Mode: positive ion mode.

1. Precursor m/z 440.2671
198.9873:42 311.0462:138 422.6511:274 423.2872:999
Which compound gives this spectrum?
The ion is C20H42NO7S+. This scan alone may not settle the call. Much of the strong signal is not assigned to this ion. RT = 169 s

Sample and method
Organism or sample type: Homo sapiens
Mass spectrometer: LTQ Orbitrap Velos
Study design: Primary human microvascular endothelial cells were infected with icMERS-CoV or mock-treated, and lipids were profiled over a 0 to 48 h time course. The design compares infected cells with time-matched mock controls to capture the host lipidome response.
Sample: material: primary human microvascular endothelial cells; time: 12 h; extract: MPLEx chloroform phase (lipids); treatment: mock infection; method: lipidomics, positive mode, HSS T3 column, LTQ Orbitrap Velos
Data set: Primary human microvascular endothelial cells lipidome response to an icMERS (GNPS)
